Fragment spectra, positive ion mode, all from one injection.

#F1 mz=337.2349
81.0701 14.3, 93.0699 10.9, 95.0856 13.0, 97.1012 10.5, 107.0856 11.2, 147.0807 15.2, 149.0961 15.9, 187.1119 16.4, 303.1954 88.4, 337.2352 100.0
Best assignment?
Ion formula probably C18H34NaO4+. A better scan would help confirm this. Retention time: 4.5 min.

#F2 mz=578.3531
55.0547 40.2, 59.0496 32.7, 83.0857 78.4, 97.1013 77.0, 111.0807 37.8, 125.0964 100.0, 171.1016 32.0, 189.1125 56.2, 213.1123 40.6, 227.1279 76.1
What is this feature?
Ion formula probably C28H52NO11+. Retention time: 4.5 min.
Peak formulas, by exact mass: m/z 227.1279 C12H19O4+ | m/z 213.1123 C11H17O4+ | m/z 189.1125 C9H17O4+ | m/z 171.1016 C9H15O3+ | m/z 125.0964 C8H13O+ | m/z 111.0807 C7H11O+ | m/z 97.1013 C7H13+ | m/z 83.0857 C6H11+ | m/z 59.0496 C3H7O+ | m/z 55.0547 C4H7+

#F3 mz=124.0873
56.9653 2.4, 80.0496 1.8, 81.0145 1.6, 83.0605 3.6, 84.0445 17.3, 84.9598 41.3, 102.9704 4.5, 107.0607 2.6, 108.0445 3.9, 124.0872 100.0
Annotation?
Ion formula probably C6H10N3+. The call may need more than this one scan. Retention time: 4.6 min.

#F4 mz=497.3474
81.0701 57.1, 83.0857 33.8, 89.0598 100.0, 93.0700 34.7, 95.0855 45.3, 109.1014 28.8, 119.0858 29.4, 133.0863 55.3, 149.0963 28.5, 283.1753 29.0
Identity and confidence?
Ion formula probably C28H49O7+. Another ion of the same compound would help confirm this. Retention time: 4.6 min.
Peak formulas, by exact mass: m/z 283.1753 C12H27O7+ | m/z 149.0963 C10H13O+ | m/z 119.0858 C9H11+ | m/z 109.1014 C8H13+ | m/z 95.0855 C7H11+ | m/z 93.0700 C7H9+ | m/z 83.0857 C6H11+ | m/z 81.0701 C6H9+

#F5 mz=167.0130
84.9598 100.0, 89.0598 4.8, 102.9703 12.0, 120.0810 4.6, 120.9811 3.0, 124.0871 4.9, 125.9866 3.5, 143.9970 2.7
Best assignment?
Likely inorganic or metal-containing ion. Retention time: 4.6 min.

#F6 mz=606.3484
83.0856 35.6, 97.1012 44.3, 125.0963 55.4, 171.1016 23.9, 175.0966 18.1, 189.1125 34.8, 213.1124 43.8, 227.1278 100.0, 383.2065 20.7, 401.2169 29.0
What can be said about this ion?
Ion formula probably C29H52NO12+. Retention time: 4.6 min.
Peak formulas, by exact mass: m/z 401.2169 C20H33O8+ | m/z 383.2065 C20H31O7+ | m/z 227.1278 C12H19O4+ | m/z 213.1124 C11H17O4+ | m/z 189.1125 C9H17O4+ | m/z 175.0966 C8H15O4+ | m/z 171.1016 C9H15O3+ | m/z 125.0963 C8H13O+ | m/z 97.1012 C7H13+ | m/z 83.0856 C6H11+

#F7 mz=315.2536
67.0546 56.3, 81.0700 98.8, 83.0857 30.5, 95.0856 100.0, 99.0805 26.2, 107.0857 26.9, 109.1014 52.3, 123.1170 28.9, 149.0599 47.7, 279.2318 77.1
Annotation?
Ion C18H35O4+, likely [M+H]+ of C18H34O4; structure open. Likely class: Fatty Acyls. Retention time: 4.7 min.
Peak formulas, by exact mass: m/z 279.2318 C18H31O2+ loss of 2 H2O | m/z 123.1170 C9H15+ | m/z 109.1014 C8H13+ | m/z 107.0857 C8H11+ | m/z 99.0805 C6H11O+ | m/z 95.0856 C7H11+ | m/z 83.0857 C6H11+ | m/z 81.0700 C6H9+ | m/z 67.0546 C5H7+

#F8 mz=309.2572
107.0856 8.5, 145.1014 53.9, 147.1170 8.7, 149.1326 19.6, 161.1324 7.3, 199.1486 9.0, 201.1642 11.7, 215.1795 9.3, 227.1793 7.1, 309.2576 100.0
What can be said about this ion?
Ion formula probably C23H33+. May be an in-source fragment. Retention time: 4.7 min.
Peak formulas, by exact mass: m/z 309.2576 C23H33+ (precursor) | m/z 227.1793 C17H23+ loss of C6H10 | m/z 215.1795 C16H23+ loss of C7H10 | m/z 201.1642 C15H21+ | m/z 199.1486 C15H19+ | m/z 161.1324 C12H17+ | m/z 149.1326 C11H17+ | m/z 147.1170 C11H15+ | m/z 145.1014 C11H13+ | m/z 107.0856 C8H11+

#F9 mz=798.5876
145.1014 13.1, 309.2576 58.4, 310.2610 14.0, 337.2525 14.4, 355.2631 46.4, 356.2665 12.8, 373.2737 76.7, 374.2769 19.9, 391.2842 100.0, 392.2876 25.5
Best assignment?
Likely 12-Ketolithocholic acid, CC(CCC(=O)O)C1CCC2C3CCC4CC(O)CCC4(C)C3CC(=O)C12C or a close isomer (C24H38O4, [2M+NH4]+). Likely class: Steroids and steroid derivatives. Another ion of the same compound would help confirm this. Retention time: 4.7 min.
Peak formulas, by exact mass: m/z 391.2842 C24H39O4+ | m/z 373.2737 C24H37O3+ | m/z 355.2631 C24H35O2+ | m/z 337.2525 C24H33O+ | m/z 309.2576 C23H33+ | m/z 145.1014 C11H13+

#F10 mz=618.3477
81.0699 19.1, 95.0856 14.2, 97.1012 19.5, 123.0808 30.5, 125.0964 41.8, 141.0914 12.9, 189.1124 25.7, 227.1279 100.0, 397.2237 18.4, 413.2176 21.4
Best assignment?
Ranked ion formulas (unconfirmed): C30H52NO12+, score 0.66. Under C30H52NO12+: fragment formulas: 413.2176 C21H33O8+, 397.2237 C21H33O7+, 227.1279 C12H19O4+, 189.1124 C9H17O4+, 141.0914 C8H13O2+, 125.0964 C8H13O+, 123.0808 C8H11O+, 97.1012 C7H13+, 95.0856 C7H11+, 81.0699 C6H9+. Retention time: 4.7 min.

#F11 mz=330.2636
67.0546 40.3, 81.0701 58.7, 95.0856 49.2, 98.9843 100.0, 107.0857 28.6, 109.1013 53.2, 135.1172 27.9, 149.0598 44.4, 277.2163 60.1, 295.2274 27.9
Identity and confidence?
Ion C18H36NO4+, likely [M+NH4]+ of C18H32O4; structure open. Retention time: 4.7 min.
Peak formulas, by exact mass: m/z 295.2274 C18H31O3+ loss of H2O + NH3 | m/z 277.2163 C18H29O2+ loss of 2 H2O + NH3 | m/z 149.0598 C9H9O2+ | m/z 135.1172 C10H15+ | m/z 109.1013 C8H13+ | m/z 107.0857 C8H11+ | m/z 95.0856 C7H11+ | m/z 81.0701 C6H9+ | m/z 67.0546 C5H7+

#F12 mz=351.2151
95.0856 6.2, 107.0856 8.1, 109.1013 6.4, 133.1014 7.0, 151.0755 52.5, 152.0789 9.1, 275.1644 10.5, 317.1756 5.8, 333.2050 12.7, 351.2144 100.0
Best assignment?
Ion formula probably C18H32NaO5+. Another ion of the same compound would help confirm this. Retention time: 4.7 min.
Peak formulas, by exact mass: m/z 351.2144 C18H32NaO5+ (precursor) | m/z 333.2050 C18H30NaO4+ loss of H2O | m/z 151.0755 C9H11O2+ | m/z 133.1014 C10H13+ | m/z 109.1013 C8H13+ | m/z 107.0856 C8H11+ | m/z 95.0856 C7H11+

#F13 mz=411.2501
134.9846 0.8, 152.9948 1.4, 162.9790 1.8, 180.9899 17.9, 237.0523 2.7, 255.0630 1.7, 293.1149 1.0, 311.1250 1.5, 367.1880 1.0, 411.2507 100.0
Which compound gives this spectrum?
Ion C24H36NaO4+, likely [M+Na]+ of C24H36O4; structure open. Likely class: Steroids and steroid derivatives. Another ion of the same compound would help confirm this. Retention time: 4.8 min.
Peak formulas, by exact mass: m/z 411.2507 C24H36NaO4+ (precursor) | m/z 367.1880 C21H28NaO4+ loss of C3H8 | m/z 311.1250 C17H20NaO4+ | m/z 255.0630 C13H12NaO4+

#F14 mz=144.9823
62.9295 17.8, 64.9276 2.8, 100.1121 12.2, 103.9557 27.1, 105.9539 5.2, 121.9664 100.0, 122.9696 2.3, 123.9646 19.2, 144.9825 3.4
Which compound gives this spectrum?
Likely inorganic or metal-containing ion. Retention time: 4.8 min.

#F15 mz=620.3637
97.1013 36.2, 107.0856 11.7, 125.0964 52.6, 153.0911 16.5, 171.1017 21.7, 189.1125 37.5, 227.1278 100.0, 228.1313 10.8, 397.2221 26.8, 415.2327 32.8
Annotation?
Ion formula probably C30H54NO12+. Retention time: 4.8 min.
Peak formulas, by exact mass: m/z 415.2327 C21H35O8+ | m/z 397.2221 C21H33O7+ | m/z 227.1278 C12H19O4+ | m/z 189.1125 C9H17O4+ | m/z 171.1017 C9H15O3+ | m/z 153.0911 C9H13O2+ | m/z 125.0964 C8H13O+ | m/z 107.0856 C8H11+ | m/z 97.1013 C7H13+

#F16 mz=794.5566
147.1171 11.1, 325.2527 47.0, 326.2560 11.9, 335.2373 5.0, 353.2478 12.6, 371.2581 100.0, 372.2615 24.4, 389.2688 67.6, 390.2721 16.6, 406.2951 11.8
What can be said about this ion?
Ion C48H76NO8+, likely [2M+NH4]+ of C24H36O4; structure open. Another ion of the same compound would help confirm this. Retention time: 4.8 min.
Peak formulas, by exact mass: m/z 406.2951 C24H40NO4+ | m/z 389.2688 C24H37O4+ | m/z 371.2581 C24H35O3+ | m/z 353.2478 C24H33O2+ | m/z 335.2373 C24H31O+ | m/z 325.2527 C23H33O+ | m/z 147.1171 C11H15+

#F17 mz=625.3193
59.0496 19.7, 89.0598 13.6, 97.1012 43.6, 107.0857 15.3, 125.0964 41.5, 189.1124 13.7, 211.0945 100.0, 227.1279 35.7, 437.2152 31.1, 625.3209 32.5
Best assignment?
Ion formula probably C30H50NaO12+. Retention time: 4.8 min.
Peak formulas, by exact mass: m/z 625.3209 C30H50NaO12+ (precursor) | m/z 437.2152 C21H34NaO8+ | m/z 227.1279 C12H19O4+ | m/z 211.0945 C9H16NaO4+ | m/z 189.1124 C9H17O4+ | m/z 125.0964 C8H13O+ | m/z 107.0857 C8H11+ | m/z 97.1012 C7H13+ | m/z 89.0598 C4H9O2+ | m/z 59.0496 C3H7O+

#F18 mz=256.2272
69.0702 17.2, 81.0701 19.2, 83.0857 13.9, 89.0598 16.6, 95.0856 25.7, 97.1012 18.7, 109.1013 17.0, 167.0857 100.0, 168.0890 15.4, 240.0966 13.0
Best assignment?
Ion C15H30NO2+, likely [M+NH4]+ of C15H26O2; structure open. A better scan would help confirm this. Retention time: 4.8 min.
Peak formulas, by exact mass: m/z 109.1013 C8H13+ | m/z 97.1012 C7H13+ | m/z 95.0856 C7H11+ | m/z 83.0857 C6H11+ | m/z 81.0701 C6H9+ | m/z 69.0702 C5H9+

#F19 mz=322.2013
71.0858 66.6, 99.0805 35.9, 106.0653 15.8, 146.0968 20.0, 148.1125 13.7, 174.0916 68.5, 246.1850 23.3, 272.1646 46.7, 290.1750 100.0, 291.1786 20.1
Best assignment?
Ion C18H28NO4+, likely [M+H]+ of C18H27NO4; structure open. Retention time: 4.8 min.
Peak formulas, by exact mass: m/z 290.1750 C17H24NO3+ loss of CH4O | m/z 272.1646 C17H22NO2+ loss of CH6O2 | m/z 246.1850 C16H24NO+ loss of C2H4O3 | m/z 174.0916 C11H12NO+ | m/z 148.1125 C10H14N+ | m/z 146.0968 C10H12N+ | m/z 106.0653 C7H8N+ | m/z 99.0805 C6H11O+ | m/z 71.0858 C5H11+

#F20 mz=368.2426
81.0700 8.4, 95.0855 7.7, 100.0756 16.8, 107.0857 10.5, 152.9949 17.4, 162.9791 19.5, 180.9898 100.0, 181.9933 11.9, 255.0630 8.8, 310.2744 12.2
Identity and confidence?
Ion C20H34NO5+, likely [M+NH4]+ of C20H30O5; structure open. Much of the strong signal is not assigned to this ion. Retention time: 4.9 min.

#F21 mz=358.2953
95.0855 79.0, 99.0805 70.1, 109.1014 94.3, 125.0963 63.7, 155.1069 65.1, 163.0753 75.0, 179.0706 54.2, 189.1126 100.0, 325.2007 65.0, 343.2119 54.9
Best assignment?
Ion formula probably C20H40NO4+. Retention time: 4.9 min.
Peak formulas, by exact mass: m/z 189.1126 C9H17O4+ | m/z 163.0753 C10H11O2+ | m/z 155.1069 C9H15O2+ | m/z 125.0963 C8H13O+ | m/z 109.1014 C8H13+ | m/z 99.0805 C6H11O+ | m/z 95.0855 C7H11+

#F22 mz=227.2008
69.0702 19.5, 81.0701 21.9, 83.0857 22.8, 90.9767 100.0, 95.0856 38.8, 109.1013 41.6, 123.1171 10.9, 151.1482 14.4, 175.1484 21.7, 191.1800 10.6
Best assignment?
Ion C14H27O2+, likely [M+H]+ of C14H26O2; structure open. Retention time: 4.9 min.
Peak formulas, by exact mass: m/z 191.1800 C14H23+ loss of 2 H2O | m/z 175.1484 C13H19+ loss of CH8O2 | m/z 151.1482 C11H19+ loss of C3H8O2 | m/z 123.1171 C9H15+ | m/z 109.1013 C8H13+ | m/z 95.0856 C7H11+ | m/z 83.0857 C6H11+ | m/z 81.0701 C6H9+ | m/z 69.0702 C5H9+

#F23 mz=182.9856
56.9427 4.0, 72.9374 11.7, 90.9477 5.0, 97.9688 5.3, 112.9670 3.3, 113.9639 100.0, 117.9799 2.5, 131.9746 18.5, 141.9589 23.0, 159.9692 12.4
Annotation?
Likely inorganic or metal-containing ion. Retention time: 4.9 min.

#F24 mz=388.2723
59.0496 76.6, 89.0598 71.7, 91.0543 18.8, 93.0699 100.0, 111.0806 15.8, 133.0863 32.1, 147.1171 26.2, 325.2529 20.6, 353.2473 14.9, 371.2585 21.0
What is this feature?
By mass alone: 147.1171 C11H15+, 133.0863 C6H13O3+, 111.0806 C7H11O+, 93.0699 C7H9+, 91.0543 C7H7+, 89.0598 C4H9O2+, 59.0496 C3H7O+. Commonly read as 133.0863 (polyethylene glycol unit), 91.0543 (benzyl or tropylium), 89.0598 (polyethylene glycol unit), though other structures fit. Retention time: 4.9 min.

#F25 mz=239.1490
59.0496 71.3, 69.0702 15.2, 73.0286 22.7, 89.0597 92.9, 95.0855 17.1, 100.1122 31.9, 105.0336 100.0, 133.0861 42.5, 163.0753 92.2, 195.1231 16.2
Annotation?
[M+H]+ of C10H22O6; a weak lead is pentaethylene glycol, OCCOCCOCCOCCOCCO or something close to it. Likely class: Organooxygen compounds. Retention time: 4.9 min.
Chance of each structure for C10H22O6 [M+H]+: pentaethylene glycol, OCCOCCOCCOCCOCCO 0.26 | not listed 0.74
Peak formulas, by exact mass: m/z 195.1231 C8H19O5+ loss of C2H4O | m/z 133.0861 C6H13O3+ | m/z 105.0336 C7H5O+ | m/z 95.0855 C7H11+ | m/z 89.0597 C4H9O2+ | m/z 73.0286 C3H5O2+ | m/z 69.0702 C5H9+ | m/z 59.0496 C3H7O+

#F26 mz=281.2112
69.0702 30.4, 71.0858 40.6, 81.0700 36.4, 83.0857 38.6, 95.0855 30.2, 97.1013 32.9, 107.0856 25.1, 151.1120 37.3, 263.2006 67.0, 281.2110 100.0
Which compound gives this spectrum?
Ion C17H29O3+, likely [M+H]+ of C17H28O3; structure open. Retention time: 4.9 min.
Chance of each structure for C17H28O3 [M+H]+: 5-Pentyl-2-furanoctanoic acid, CCCCCc1ccc(CCCCCCCC(=O)O)o1 0.34 | not listed 0.66
Peak formulas, by exact mass: m/z 281.2110 C17H29O3+ (precursor) | m/z 263.2006 C17H27O2+ loss of H2O | m/z 151.1120 C10H15O+ | m/z 107.0856 C8H11+ | m/z 97.1013 C7H13+ | m/z 95.0855 C7H11+ | m/z 83.0857 C6H11+ | m/z 81.0700 C6H9+ | m/z 71.0858 C5H11+ | m/z 69.0702 C5H9+

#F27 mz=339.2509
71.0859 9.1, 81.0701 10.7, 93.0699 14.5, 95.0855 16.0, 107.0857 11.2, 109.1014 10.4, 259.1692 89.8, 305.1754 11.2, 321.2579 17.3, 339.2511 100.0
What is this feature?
Ion formula probably C18H36NaO4+. Retention time: 4.9 min.

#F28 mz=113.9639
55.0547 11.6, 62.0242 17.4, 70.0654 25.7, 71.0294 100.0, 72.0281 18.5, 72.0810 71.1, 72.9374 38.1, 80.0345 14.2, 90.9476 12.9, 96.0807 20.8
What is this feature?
No annotation. Retention time: 4.9 min.

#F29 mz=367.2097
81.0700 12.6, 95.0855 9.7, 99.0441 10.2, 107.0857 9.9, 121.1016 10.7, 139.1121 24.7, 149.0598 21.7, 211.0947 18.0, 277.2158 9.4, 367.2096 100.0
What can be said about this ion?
Ion formula probably C18H32NaO6+. A better scan would help confirm this. Retention time: 4.9 min.
Peak formulas, by exact mass: m/z 367.2096 C18H32NaO6+ (precursor) | m/z 211.0947 C9H16NaO4+ | m/z 149.0598 C9H9O2+ | m/z 139.1121 C9H15O+ | m/z 121.1016 C9H13+ | m/z 107.0857 C8H11+ | m/z 99.0441 C5H7O2+ | m/z 95.0855 C7H11+ | m/z 81.0700 C6H9+

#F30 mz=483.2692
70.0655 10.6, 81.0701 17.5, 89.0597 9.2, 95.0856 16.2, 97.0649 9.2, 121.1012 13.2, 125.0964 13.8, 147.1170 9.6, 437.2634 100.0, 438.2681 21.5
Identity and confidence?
Neutral losses: CH2O2 to 437.2634. By mass alone: 147.1170 C11H15+, 125.0964 C8H13O+, 121.1012 C9H13+, 97.0649 C6H9O+, 95.0856 C7H11+, 89.0597 C4H9O2+, 81.0701 C6H9+, 70.0655 C4H8N+. Retention time: 5.0 min.

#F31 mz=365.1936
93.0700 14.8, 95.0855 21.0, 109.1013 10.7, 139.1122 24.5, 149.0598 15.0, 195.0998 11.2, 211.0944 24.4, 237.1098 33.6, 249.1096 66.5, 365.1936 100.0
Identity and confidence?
Ion formula probably C18H30NaO6+. Retention time: 5.0 min.
Peak formulas, by exact mass: m/z 365.1936 C18H30NaO6+ (precursor) | m/z 249.1096 C12H18NaO4+ | m/z 237.1098 C11H18NaO4+ | m/z 211.0944 C9H16NaO4+ | m/z 195.0998 C9H16NaO3+ | m/z 149.0598 C9H9O2+ | m/z 139.1122 C9H15O+ | m/z 109.1013 C8H13+ | m/z 95.0855 C7H11+ | m/z 93.0700 C7H9+

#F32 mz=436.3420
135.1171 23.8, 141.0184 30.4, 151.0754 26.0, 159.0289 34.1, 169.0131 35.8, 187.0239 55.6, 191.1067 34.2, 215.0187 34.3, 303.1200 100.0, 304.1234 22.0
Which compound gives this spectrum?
Ion formula probably C26H46NO4+. A better scan would help confirm this. Retention time: 5.0 min.
Chance of each structure for C26H42O4 [M+NH4]+: Maxacalcitol, C=C1C(=CC=C2CCCC3(C)C2CCC3C(C)OCCC(C)(C)O)CC(O)CC1O 0.25 | not listed 0.75
Peak formulas, by exact mass: m/z 191.1067 C12H15O2+ | m/z 151.0754 C9H11O2+ | m/z 141.0184 C6H5O4+ | m/z 135.1171 C10H15+

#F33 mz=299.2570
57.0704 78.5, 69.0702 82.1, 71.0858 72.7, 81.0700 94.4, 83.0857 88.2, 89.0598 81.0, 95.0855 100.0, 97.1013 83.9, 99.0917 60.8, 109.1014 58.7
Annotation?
Ion C18H35O3+, likely [M+H]+ of C18H34O3; structure open. Retention time: 5.0 min.
Chance of each structure for C18H34O3 [M+H]+: 9-Oxooctadecanoic acid, CCCCCCCCCC(=O)CCCCCCCC(=O)O 0.30 | 10-Oxooctadecanoic acid, CCCCCCCCC(=O)CCCCCCCCC(=O)O 0.05 | FA 18:1+1O, CCCCCCCCC1OC1CCCCCCCC(=O)O 0.04 | not listed 0.61
Peak formulas, by exact mass: m/z 109.1014 C8H13+ | m/z 97.1013 C7H13+ | m/z 95.0855 C7H11+ | m/z 83.0857 C6H11+ | m/z 81.0700 C6H9+ | m/z 71.0858 C5H11+ | m/z 69.0702 C5H9+ | m/z 57.0704 C4H9+

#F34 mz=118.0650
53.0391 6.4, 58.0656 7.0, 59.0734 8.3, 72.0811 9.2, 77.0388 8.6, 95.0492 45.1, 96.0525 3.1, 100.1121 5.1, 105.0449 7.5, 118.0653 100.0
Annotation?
Composition C8H8N+; not identified further. Retention time: 5.0 min.

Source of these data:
Organism or sample type: Homo sapiens
MS platform: Q Exactive
Study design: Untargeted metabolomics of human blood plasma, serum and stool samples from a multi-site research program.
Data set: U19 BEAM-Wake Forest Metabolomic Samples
